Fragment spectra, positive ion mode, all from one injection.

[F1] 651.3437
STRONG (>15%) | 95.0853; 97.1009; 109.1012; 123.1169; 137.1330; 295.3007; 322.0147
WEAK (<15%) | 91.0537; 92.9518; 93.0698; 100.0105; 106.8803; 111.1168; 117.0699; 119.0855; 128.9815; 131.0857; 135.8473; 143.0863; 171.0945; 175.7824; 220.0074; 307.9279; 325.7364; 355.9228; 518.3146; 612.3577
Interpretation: Fragments with one fitting formula: 143.0863 C11H11+, 137.1330 C10H17+, 131.0857 C10H11+, 123.1169 C9H15+, 119.0855 C9H11+, 117.0699 C9H9+, 111.1168 C8H15+, 109.1012 C8H13+, 97.1009 C7H13+, 95.0853 C7H11+, 93.0698 C7H9+, 91.0537 C7H7+. No confident formula. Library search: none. Elutes at 52.1 min.

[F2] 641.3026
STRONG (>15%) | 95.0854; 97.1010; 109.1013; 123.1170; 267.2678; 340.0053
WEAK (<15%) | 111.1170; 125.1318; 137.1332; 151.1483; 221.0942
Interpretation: Fragments with one fitting formula: 151.1483 C11H19+, 137.1332 C10H17+, 125.1318 C9H17+, 123.1170 C9H15+, 111.1170 C8H15+, 109.1013 C8H13+, 97.1010 C7H13+, 95.0854 C7H11+. No confident formula. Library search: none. Elutes at 52.6 min.

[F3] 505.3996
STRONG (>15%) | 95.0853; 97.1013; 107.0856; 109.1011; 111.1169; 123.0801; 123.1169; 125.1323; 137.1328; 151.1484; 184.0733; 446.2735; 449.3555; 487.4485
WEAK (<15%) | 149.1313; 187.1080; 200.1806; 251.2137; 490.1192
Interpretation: Fragments with one fitting formula: 151.1484 C11H19+, 137.1328 C10H17+, 125.1323 C9H17+, 123.1169 C9H15+, 111.1169 C8H15+, 109.1011 C8H13+, 107.0856 C8H11+, 97.1013 C7H13+, 95.0853 C7H11+. No confident formula. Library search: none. Elutes at 52.9 min.

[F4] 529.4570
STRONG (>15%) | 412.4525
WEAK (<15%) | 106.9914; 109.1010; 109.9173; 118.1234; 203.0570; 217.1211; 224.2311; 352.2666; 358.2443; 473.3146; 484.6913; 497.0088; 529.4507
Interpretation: Fragments with one fitting formula: 118.1234 C6H16NO+, 109.1010 C8H13+. No confident formula. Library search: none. Elutes at 53.2 min.

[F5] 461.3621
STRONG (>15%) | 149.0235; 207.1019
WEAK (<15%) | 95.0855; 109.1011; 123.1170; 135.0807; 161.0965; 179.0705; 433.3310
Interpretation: Fragments with one fitting formula: 135.0807 C9H11O+, 123.1170 C9H15+. No confident formula. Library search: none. Elutes at 53.4 min.

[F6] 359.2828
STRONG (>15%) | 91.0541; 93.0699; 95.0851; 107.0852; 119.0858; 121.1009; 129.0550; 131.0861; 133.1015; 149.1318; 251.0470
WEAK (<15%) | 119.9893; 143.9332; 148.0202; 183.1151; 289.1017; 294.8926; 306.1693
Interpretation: Fragments with one fitting formula: 149.1318 C11H17+, 133.1015 C10H13+, 131.0861 C10H11+, 129.0550 C6H9O3+, 121.1009 C9H13+, 119.0858 C9H11+, 107.0852 C8H11+, 95.0851 C7H11+, 93.0699 C7H9+, 91.0541 C7H7+. No confident formula. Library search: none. Elutes at 53.8 min.

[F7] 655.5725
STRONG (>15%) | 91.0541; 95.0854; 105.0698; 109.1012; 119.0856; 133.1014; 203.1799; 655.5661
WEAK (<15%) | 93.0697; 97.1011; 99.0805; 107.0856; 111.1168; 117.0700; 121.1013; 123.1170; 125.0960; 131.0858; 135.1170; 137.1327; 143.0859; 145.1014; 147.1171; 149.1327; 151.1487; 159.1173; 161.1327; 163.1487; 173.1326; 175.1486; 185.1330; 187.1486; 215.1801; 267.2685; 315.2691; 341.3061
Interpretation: Fragments with one fitting formula: 173.1326 C13H17+, 163.1487 C12H19+, 161.1327 C12H17+, 159.1173 C12H15+, 151.1487 C11H19+, 149.1327 C11H17+, 147.1171 C11H15+, 145.1014 C11H13+, 143.0859 C11H11+, 137.1327 C10H17+, 135.1170 C10H15+, 133.1014 C10H13+, 131.0858 C10H11+, 123.1170 C9H15+, 121.1013 C9H13+, 119.0856 C9H11+, 117.0700 C9H9+, 111.1168 C8H15+, 109.1012 C8H13+, 107.0856 C8H11+, 105.0698 C8H9+, 97.1011 C7H13+, 95.0854 C7H11+, 93.0697 C7H9+, 91.0541 C7H7+. No confident formula. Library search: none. Elutes at 53.9 min.

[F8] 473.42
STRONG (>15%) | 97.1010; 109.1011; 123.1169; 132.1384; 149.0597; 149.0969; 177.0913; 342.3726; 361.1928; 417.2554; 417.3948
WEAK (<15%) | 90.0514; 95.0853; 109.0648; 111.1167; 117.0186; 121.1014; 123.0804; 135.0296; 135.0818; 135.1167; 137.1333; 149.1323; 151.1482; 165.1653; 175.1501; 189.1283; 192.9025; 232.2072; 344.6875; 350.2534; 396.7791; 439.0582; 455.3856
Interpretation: Fragments with one fitting formula: 151.1482 C11H19+, 149.1323 C11H17+, 149.0969 C10H13O+, 137.1333 C10H17+, 135.1167 C10H15+, 132.1384 C7H18NO+, 123.1169 C9H15+, 121.1014 C9H13+, 111.1167 C8H15+, 109.1011 C8H13+, 97.1010 C7H13+, 95.0853 C7H11+. No confident formula. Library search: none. Elutes at 53.9 min.

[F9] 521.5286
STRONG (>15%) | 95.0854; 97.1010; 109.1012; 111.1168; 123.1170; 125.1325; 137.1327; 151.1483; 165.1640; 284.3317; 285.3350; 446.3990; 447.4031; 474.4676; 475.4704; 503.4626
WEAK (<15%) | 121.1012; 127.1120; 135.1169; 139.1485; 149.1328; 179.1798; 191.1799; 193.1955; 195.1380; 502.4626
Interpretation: Fragments with one fitting formula: 165.1640 C12H21+, 151.1483 C11H19+, 149.1328 C11H17+, 137.1327 C10H17+, 135.1169 C10H15+, 125.1325 C9H17+, 123.1170 C9H15+, 111.1168 C8H15+, 109.1012 C8H13+, 97.1010 C7H13+, 95.0854 C7H11+. No confident formula. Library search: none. Elutes at 54.1 min.

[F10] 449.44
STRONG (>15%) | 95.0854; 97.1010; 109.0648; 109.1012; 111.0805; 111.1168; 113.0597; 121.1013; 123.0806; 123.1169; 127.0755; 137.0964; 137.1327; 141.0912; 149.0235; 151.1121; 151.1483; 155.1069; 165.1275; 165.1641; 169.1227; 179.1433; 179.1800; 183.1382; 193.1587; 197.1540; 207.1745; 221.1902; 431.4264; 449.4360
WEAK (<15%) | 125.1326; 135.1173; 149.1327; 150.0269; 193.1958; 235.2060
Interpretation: Fragments with one fitting formula: 169.1227 C10H17O2+, 165.1641 C12H21+, 155.1069 C9H15O2+, 151.1483 C11H19+, 151.1121 C10H15O+, 149.1327 C11H17+, 137.1327 C10H17+, 137.0964 C9H13O+, 135.1173 C10H15+, 125.1326 C9H17+, 123.1169 C9H15+, 121.1013 C9H13+, 111.1168 C8H15+, 109.1012 C8H13+, 97.1010 C7H13+, 95.0854 C7H11+. No confident formula. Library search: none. Elutes at 54.5 min.

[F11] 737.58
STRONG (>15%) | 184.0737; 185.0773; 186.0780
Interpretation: No confident formula. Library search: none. Elutes at 55.2 min.

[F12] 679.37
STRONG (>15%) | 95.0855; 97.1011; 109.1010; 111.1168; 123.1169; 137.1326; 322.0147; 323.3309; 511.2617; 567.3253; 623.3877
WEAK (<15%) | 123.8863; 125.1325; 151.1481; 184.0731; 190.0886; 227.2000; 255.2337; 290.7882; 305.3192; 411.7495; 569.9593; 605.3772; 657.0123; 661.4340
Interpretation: Fragments with one fitting formula: 151.1481 C11H19+, 137.1326 C10H17+, 125.1325 C9H17+, 123.1169 C9H15+, 111.1168 C8H15+, 109.1010 C8H13+, 97.1011 C7H13+, 95.0855 C7H11+. No confident formula. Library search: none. Elutes at 55.5 min.

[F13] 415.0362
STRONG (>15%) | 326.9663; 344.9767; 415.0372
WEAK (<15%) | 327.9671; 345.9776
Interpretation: Likely inorganic or metal-containing ion. Elutes at 55.5 min.

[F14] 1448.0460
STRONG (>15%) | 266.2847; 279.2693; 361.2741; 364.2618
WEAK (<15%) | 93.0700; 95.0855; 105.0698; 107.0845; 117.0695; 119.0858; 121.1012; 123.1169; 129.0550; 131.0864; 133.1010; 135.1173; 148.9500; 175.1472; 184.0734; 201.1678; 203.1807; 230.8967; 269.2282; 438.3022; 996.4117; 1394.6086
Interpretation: Fragments with one fitting formula: 135.1173 C10H15+, 133.1010 C10H13+, 131.0864 C10H11+, 121.1012 C9H13+, 119.0858 C9H11+, 117.0695 C9H9+, 105.0698 C8H9+, 95.0855 C7H11+, 93.0700 C7H9+. No confident formula. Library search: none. Elutes at 55.6 min.

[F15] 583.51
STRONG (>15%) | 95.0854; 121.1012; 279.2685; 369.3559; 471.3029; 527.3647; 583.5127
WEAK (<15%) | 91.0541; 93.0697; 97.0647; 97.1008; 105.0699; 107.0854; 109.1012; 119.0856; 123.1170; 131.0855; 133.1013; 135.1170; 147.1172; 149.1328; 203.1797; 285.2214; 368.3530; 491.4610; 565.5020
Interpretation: Fragments with one fitting formula: 149.1328 C11H17+, 147.1172 C11H15+, 135.1170 C10H15+, 133.1013 C10H13+, 123.1170 C9H15+, 121.1012 C9H13+, 119.0856 C9H11+, 109.1012 C8H13+, 107.0854 C8H11+, 105.0699 C8H9+, 97.1008 C7H13+, 95.0854 C7H11+, 93.0697 C7H9+, 91.0541 C7H7+. No confident formula. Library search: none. Elutes at 55.9 min.

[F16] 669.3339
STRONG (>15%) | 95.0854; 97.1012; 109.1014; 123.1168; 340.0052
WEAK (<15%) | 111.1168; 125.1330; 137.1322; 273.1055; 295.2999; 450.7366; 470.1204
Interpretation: Fragments with one fitting formula: 137.1322 C10H17+, 125.1330 C9H17+, 123.1168 C9H15+, 111.1168 C8H15+, 109.1014 C8H13+, 97.1012 C7H13+, 95.0854 C7H11+. No confident formula. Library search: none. Elutes at 56.6 min.

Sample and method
Species: Homo sapiens
Acquired on: LTQ Orbitrap Velos
Preparation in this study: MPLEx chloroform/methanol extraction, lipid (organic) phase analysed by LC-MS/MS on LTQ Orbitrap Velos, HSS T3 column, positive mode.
This injection: method: lipidomics, positive mode, HSS T3 column, LTQ Orbitrap Velos; treatment: mock infection; material: primary human microvascular endothelial cells; extract: MPLEx chloroform phase (lipids); time: 36 h
Data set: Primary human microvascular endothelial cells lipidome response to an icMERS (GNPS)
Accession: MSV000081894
